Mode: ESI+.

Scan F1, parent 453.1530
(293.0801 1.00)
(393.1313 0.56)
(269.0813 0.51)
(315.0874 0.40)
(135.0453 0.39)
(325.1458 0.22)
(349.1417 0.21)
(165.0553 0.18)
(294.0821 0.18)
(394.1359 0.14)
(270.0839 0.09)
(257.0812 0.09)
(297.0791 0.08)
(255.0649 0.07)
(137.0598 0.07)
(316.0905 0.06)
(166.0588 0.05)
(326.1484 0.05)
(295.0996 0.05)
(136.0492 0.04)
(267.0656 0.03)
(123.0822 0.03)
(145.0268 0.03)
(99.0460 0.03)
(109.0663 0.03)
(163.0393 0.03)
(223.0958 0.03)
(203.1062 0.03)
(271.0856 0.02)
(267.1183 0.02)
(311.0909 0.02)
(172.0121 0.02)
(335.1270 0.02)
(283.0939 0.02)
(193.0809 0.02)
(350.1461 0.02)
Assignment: Tentatively Tenellic acid C, COc1c(C(CC(C)C)OC(C)=O)ccc(Oc2c(O)cc(C)cc2C=O)c1C(=O)O or a related isomer (C23H26O8, [M+Na]+). Elutes at 279 s.
Annotated peaks: 393.1313 C21H22NaO6+ loss of C2H4O2; 349.1417 C20H22NaO4+; 325.1458 C20H21O4+; 297.0791 C17H13O5+; 295.0996 C18H15O4+; 293.0801 C16H14NaO4+; 255.0649 C13H12NaO4+; 165.0553 C9H9O3+; 135.0453 C8H7O2+
Possible structures for C23H26O8 [M+Na]+ (probability): 40% Tenellic acid C, COc1c(C(CC(C)C)OC(C)=O)ccc(Oc2c(O)cc(C)cc2C=O)c1C(=O)O; 60% something else

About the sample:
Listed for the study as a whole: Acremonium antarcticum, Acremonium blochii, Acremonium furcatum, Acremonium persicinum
Acquired on: impact HD
Study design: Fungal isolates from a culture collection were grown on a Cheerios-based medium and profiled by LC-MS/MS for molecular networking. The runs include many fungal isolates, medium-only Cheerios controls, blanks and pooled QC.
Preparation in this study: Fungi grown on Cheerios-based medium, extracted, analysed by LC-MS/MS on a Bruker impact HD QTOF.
Sample: medium: Cheerios-based medium; method: LC-MS/MS, Bruker impact HD
Data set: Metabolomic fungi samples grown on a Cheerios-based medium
